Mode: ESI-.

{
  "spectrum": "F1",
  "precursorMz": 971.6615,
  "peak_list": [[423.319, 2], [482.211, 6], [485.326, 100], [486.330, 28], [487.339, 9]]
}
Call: Best ion formula, uncertain: C60H91O10-. A better scan would help confirm this. (p = 0.72). Elutes at 69 s. CE 20.

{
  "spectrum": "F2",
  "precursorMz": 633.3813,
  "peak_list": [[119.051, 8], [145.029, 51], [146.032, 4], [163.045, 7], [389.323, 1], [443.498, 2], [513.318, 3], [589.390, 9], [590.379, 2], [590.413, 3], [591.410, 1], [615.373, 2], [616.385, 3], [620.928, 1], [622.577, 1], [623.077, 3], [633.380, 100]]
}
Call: Best ion formula, uncertain: C39H53O7-. (p = 0.66). Elutes at 89 s. CE 20.
Assigned peaks: 119.051: C8H7O-; 145.029: C9H5O2-; 589.390: C38H53O5- (CO2 lost); 633.380: precursor

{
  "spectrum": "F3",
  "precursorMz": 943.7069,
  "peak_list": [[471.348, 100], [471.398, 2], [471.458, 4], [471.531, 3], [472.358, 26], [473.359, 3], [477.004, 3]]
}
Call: Best ion formula, uncertain: C60H95O8-. (p = 0.81). Elutes at 106 s. CE 20.
Assigned peaks: 471.348: C30H47O4-; 471.458: C33H59O-

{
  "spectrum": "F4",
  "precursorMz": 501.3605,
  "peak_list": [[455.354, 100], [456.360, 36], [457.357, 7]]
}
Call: Best ion formula, uncertain: C31H49O5-. (p = 0.84). Elutes at 141 s. CE 20.
Assigned peaks: 455.354: C30H47O3- (CH2O2 lost)

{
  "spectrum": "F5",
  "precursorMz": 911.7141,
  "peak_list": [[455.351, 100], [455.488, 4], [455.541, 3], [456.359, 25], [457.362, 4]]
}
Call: Best ion formula, uncertain: C60H95O6-. Likely class: Prenol lipids. (p = 0.87). Elutes at 142 s. CE 20.
Assigned peaks: 455.351: C30H47O3-; 455.488: C30H63O2-

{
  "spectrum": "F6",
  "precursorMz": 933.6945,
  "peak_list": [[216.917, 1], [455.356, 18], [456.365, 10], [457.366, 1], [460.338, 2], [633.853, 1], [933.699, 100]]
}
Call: Best ion formula, uncertain: C60H94NaO6-. Another ion of the same compound would help confirm this. (p = 0.85). Elutes at 145 s. CE 20.

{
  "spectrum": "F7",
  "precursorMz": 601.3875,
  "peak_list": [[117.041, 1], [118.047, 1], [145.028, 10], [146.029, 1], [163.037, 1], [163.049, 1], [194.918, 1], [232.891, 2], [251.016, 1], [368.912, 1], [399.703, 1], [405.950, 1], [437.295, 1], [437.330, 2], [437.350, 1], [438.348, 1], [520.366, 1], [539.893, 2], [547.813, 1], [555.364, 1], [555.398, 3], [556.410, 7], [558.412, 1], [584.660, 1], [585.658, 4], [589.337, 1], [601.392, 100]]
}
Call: Best ion formula, uncertain: C39H53O5-. A better scan would help confirm this. Elutes at 173 s. CE 20.

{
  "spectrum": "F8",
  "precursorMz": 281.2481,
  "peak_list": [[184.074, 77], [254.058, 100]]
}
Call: Best ion formula, uncertain: C18H33O2-. Possibly formed in the source. Elutes at 203 s. CE 20.

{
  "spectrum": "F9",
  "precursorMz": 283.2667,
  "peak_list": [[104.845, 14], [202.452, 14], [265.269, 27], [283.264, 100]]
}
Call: Best ion formula, uncertain: C18H35O2-. Possibly formed in the source. Elutes at 230 s. CE 20.

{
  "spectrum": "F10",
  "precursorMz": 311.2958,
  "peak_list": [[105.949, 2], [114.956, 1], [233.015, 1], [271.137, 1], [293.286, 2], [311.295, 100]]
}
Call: Composition C20H39O2-; not identified further. Elutes at 246 s. CE 20.

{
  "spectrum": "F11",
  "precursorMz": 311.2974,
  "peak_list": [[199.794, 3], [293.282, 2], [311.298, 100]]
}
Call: Composition C20H39O2-; not identified further. A better scan would help confirm this. Elutes at 248 s. CE 20.

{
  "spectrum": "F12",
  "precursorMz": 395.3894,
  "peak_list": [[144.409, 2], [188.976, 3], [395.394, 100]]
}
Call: Best ion formula, uncertain: C26H51O2-. Possibly formed in the source. Elutes at 333 s. CE 20.

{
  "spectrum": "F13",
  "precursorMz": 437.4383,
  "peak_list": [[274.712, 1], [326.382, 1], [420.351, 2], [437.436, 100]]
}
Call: Best ion formula, uncertain: C29H57O2-. A better scan would help confirm this. Elutes at 363 s. CE 20.

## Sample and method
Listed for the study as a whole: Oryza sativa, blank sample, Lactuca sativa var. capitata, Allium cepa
Instrument: Waters Xevo G2 Q-Tof
Sample: organism: Malus domestica; tissue: pericarp
Data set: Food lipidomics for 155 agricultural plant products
